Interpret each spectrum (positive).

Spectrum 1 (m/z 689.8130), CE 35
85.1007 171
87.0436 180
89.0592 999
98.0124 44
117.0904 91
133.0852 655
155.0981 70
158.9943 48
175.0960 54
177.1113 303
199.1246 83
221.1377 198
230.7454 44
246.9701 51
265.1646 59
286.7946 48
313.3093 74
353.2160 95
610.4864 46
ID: Formula: undetermined. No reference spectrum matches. tR 118 s.

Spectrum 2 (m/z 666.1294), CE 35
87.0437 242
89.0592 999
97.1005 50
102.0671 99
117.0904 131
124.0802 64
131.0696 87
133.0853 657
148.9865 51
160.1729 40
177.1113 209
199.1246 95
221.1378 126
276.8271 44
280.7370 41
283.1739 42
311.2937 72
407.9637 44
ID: Formula: undetermined. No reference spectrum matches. tR 119 s.

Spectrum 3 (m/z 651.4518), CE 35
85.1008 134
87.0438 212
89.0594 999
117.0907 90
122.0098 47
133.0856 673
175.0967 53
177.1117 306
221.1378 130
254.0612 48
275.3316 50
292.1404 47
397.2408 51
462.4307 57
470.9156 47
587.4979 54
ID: Formula: undetermined. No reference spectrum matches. tR 119 s.

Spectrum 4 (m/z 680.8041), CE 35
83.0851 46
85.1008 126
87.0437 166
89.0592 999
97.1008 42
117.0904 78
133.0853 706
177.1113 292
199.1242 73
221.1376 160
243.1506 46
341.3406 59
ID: Formula: undetermined. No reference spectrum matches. tR 120 s.

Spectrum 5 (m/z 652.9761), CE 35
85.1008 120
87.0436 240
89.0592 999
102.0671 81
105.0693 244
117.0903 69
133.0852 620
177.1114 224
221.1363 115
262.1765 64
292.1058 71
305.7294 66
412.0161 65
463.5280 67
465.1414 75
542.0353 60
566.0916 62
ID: Ranked ion formulas (unconfirmed): C17H19O23P2+ (71% of fragment height). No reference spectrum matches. tR 121 s.

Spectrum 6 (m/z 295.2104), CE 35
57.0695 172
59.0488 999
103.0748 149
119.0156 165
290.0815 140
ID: C14H31O6+; most likely C14H30O6 as [M+H]+. No structure assigned. Confidence 0.79. tR 123 s.
Structure candidates for C14H30O6 [M+H]+, most likely first: 3,6,9,12,15,18-Hexaoxaicosane, CCOCCOCCOCCOCCOCCOCC: 9% | 1-methoxy-4-[4-(4-methoxybutylperoxy)butylperoxy]butane, COCCCCOOCCCCOOCCCCOC: 4% | COCCOCC(C)(COCCOC)COCCOC: 4% | other: 83%
Assigned peaks: m/z 57.0695 C4H9+ | m/z 59.0488 C3H7O+ | m/z 103.0748 C5H11O2+ (C9H20O4 lost)

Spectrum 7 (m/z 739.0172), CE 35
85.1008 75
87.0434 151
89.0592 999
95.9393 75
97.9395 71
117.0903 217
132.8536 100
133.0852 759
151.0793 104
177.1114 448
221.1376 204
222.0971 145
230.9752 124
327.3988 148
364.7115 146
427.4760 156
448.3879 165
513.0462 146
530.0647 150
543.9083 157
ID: Formula: undetermined. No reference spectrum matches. The spectrum may be mixed. tR 123 s.

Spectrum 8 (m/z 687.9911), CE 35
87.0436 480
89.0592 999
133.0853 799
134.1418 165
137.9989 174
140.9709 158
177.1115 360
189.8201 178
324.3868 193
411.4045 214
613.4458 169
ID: Formula: undetermined. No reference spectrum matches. tR 124 s.

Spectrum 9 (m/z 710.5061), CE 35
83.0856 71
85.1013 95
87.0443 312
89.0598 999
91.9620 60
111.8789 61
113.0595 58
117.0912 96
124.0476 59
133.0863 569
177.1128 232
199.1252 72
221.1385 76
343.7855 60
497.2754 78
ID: Formula: undetermined. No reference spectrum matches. tR 124 s.

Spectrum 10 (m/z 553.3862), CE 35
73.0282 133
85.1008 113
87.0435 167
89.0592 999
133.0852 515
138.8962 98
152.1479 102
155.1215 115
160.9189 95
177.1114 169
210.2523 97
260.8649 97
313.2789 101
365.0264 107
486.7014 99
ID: Formula: undetermined. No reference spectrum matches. tR 125 s.

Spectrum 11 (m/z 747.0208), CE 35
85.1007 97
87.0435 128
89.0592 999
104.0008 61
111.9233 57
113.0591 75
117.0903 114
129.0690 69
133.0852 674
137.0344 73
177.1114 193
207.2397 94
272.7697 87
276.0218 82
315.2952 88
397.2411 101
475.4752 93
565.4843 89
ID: Formula: undetermined. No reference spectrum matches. The spectrum may be mixed. tR 126 s.

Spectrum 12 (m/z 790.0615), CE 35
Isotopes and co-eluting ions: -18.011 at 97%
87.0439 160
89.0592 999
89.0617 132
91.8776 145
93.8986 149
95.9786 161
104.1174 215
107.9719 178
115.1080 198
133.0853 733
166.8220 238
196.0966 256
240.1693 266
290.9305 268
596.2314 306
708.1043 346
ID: Formula: undetermined. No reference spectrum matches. tR 127 s.

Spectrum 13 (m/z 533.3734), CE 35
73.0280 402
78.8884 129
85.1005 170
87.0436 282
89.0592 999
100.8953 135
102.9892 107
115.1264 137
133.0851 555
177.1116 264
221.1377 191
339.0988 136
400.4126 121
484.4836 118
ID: Formula: undetermined. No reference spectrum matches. The spectrum may be mixed. tR 128 s.

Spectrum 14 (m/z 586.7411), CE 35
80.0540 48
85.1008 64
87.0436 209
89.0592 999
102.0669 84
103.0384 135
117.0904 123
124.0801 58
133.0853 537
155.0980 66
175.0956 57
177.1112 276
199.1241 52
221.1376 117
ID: Formula: undetermined. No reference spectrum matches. The spectrum may be mixed. tR 128 s.

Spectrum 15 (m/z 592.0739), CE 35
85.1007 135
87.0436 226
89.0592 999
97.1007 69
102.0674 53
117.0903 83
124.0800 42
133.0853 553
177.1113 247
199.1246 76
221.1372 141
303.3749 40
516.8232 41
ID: Formula: undetermined. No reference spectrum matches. tR 131 s.

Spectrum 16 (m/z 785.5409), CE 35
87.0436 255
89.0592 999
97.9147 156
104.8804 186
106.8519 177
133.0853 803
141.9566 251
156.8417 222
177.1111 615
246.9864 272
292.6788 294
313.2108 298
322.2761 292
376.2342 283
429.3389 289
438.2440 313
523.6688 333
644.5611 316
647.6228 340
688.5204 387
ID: Formula: undetermined. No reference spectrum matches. The spectrum may be mixed. tR 132 s.

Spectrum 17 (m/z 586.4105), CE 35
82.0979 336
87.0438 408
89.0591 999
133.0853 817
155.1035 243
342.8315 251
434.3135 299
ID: Formula: undetermined. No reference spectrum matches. tR 133 s.

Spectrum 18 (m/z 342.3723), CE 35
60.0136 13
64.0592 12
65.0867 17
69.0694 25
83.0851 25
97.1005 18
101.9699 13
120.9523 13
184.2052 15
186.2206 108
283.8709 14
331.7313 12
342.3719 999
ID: C22H48NO+; most likely C22H48NO as [M]+. No structure assigned. A better scan would help confirm this. Confidence 0.80. tR 135 s.
Structure candidates for C22H48NO [M]+, most likely first: decyl-(2-hydroxydecyl)-dimethylazanium, CCCCCCCCCC[N+](C)(C)CC(O)CCCCCCCC: 11% | CCCCCCCCCC[N+](C)(C)CCCCCCCCCCO (in silico): 8% | other: 81%
Assigned peaks: m/z 69.0694 C5H9+ | m/z 83.0851 C6H11+ | m/z 97.1005 C7H13+ | m/z 184.2052 C12H26N+ (C10H22O lost) | m/z 186.2206 C12H28N+ (C10H20O lost) | m/z 342.3719 precursor

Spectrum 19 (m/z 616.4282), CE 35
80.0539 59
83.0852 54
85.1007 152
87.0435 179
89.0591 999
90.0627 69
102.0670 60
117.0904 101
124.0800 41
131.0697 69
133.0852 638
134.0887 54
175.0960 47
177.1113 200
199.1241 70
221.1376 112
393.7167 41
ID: Ranked ion formulas (unconfirmed): C31H64NNaO7P+ (77% of fragment height). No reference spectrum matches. The spectrum may be mixed. tR 135 s.

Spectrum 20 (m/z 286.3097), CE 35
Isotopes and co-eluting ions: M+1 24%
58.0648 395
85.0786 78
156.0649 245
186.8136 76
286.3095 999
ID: Best ion formula, uncertain: C18H40NO+. tR 137 s.

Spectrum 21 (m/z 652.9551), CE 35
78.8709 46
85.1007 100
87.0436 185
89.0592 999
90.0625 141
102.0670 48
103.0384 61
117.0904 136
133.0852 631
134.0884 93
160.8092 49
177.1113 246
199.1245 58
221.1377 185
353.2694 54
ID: Formula: undetermined. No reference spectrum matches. tR 138 s.

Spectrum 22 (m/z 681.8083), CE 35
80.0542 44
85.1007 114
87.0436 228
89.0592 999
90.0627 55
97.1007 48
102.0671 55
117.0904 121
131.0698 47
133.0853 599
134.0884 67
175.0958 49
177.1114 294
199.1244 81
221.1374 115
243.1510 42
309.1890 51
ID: Formula: undetermined. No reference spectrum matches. The spectrum may be mixed. tR 139 s.

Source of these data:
Organism or sample type: Homo sapiens
Acquired on: Obitrap ID-X Tribrid
Sample: time: 834 days post-mortem; decomposition stage: Skeletonised; clinical group: deceased body donor; material: tibial bone; method: HILIC, positive ESI, metabolomics
Title: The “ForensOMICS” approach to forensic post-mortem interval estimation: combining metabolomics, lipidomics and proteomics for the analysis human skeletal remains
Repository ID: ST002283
